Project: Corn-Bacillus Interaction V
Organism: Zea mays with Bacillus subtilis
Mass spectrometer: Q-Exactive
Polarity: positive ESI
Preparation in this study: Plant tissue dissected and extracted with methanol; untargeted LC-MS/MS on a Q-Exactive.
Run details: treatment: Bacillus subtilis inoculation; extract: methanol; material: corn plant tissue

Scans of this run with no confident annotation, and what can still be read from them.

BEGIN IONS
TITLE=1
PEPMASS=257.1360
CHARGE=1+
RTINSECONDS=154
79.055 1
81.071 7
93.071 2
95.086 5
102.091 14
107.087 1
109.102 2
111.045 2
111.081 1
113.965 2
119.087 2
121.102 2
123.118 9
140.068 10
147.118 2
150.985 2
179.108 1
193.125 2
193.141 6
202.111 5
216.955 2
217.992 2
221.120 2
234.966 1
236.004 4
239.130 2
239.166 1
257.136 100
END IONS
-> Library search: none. Formula: undetermined. By mass alone: 121.102 C9H13+, 119.087 C9H11+, 107.087 C8H11+, 95.086 C7H11+, 93.071 C7H9+, 81.071 C6H9+, 79.055 C6H7+.

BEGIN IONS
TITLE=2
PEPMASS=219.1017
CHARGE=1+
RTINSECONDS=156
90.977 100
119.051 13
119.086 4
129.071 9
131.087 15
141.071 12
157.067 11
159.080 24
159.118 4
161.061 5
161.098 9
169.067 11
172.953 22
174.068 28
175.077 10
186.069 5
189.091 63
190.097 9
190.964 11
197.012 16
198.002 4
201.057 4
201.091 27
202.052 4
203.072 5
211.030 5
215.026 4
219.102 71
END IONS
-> The ion is C13H15O3+.

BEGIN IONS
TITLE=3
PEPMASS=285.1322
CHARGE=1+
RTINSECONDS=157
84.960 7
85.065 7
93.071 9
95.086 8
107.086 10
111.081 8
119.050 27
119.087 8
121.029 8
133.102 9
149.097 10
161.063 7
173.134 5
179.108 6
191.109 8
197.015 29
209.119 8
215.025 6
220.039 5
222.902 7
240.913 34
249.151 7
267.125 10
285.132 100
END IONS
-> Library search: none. Formula: undetermined. By mass alone: 133.102 C10H13+, 119.087 C9H11+, 111.081 C7H11O+, 107.086 C8H11+, 95.086 C7H11+, 93.071 C7H9+, 85.065 C5H9O+.

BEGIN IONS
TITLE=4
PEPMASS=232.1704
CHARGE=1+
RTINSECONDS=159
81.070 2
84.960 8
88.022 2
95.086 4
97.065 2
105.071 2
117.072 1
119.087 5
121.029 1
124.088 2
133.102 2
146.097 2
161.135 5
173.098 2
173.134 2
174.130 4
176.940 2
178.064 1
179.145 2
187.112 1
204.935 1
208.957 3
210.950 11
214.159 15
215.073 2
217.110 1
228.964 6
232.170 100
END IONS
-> Ion C15H22NO+, likely [M+H]+ of C15H21NO; structure open.

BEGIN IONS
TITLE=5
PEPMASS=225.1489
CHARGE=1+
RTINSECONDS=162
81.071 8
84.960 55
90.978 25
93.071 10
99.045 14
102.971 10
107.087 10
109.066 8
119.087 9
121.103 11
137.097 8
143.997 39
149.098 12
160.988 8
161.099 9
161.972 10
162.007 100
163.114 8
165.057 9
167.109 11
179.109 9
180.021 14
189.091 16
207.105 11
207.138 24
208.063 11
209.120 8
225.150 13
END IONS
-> The ion is C13H21O3+. A better scan would help confirm this. Much of the strong signal is not assigned to this ion.

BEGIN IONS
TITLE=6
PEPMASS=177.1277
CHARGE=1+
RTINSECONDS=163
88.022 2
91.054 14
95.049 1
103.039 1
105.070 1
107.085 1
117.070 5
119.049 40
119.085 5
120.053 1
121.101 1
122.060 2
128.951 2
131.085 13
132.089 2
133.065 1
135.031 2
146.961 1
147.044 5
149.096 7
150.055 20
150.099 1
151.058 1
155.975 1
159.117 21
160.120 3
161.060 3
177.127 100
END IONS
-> Ion C12H17O+, likely [M+H]+ of C12H16O; structure open. (p = 0.82).
Fragment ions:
- m/z 91.054 C7H7+
- m/z 117.070 C9H9+
- m/z 119.049 C8H7O+
- m/z 119.085 C9H11+
- m/z 131.085 C10H11+
- m/z 149.096 C10H13O+
- m/z 159.117 C12H15+
- m/z 177.127 C12H17O+ (precursor)

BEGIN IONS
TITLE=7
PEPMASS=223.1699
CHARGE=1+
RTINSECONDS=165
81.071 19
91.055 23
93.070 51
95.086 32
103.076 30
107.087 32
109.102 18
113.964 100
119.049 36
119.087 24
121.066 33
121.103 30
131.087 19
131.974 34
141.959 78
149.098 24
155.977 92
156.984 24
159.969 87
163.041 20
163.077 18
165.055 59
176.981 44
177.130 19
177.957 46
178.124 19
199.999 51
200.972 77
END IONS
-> The ion is C14H23O2+. A better scan would help confirm this. Much of the strong signal is not assigned to this ion.

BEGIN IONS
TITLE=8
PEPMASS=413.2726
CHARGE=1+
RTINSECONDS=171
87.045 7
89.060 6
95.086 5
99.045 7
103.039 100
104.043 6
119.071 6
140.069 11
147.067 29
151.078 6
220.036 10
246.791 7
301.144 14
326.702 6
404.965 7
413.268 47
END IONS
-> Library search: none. Formula: undetermined. By mass alone: 103.039 C4H7O3+, 99.045 C5H7O2+, 95.086 C7H11+, 89.060 C4H9O2+, 87.045 C4H7O2+.
